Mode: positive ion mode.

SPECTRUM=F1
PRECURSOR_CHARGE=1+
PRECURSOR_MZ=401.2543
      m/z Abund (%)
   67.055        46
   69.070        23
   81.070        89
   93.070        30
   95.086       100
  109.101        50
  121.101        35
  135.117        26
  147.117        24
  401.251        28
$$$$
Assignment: Small ions: 147.117 C11H15+, 135.117 C10H15+, 109.101 C8H13+, 95.086 C7H11+, 93.070 C7H9+, 81.070 C6H9+, 69.070 C5H9+, 67.055 C5H7+. Tentative formulas, best first: C22H33N4O3+, score 0.17. Retention 234 s.

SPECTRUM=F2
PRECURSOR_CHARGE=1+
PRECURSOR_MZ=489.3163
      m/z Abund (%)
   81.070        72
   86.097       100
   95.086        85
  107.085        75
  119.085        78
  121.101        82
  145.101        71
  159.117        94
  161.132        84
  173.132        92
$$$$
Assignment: Tentative formulas, best first: C24H45N2O8+, score 0.59. If right, neutral C24H44N2O8, [M+H]+. If C24H45N2O8+: fragment formulas: 173.132 C13H17+, 161.132 C12H17+, 159.117 C12H15+, 145.101 C11H13+, 119.085 C9H11+, 107.085 C8H11+, 95.086 C7H11+, 86.097 C5H12N+, 81.070 C6H9+. Retention 234 s.

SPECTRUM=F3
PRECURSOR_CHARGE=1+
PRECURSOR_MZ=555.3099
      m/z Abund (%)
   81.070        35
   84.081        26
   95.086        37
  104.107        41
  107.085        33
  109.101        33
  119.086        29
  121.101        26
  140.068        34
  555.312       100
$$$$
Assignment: Small ions: 119.086 C9H11+, 109.101 C8H13+, 107.085 C8H11+, 104.107 C5H14NO+, 95.086 C7H11+, 84.081 C5H10N+, 81.070 C6H9+. Often a marker: 104.107 (choline), 84.081 (lysine or pipecolate immonium); isomers are possible. Retention 234 s.

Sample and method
Sample origin: Mus musculus
MS platform: Q Exactive
Preparation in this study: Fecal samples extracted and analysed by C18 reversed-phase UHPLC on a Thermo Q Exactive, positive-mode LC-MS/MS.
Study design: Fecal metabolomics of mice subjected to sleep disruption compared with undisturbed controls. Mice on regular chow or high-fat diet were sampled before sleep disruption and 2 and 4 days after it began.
Sample: strain: C57BL/6N; method: C18 RP UHPLC, Q Exactive, positive mode; material: feces; medium: regular chow diet; time: before sleep disruption; treatment: control (no sleep disruption); latitude and longitude as deposited: 42.06 N, 87.67 W
Data set: ONR MouseStudy
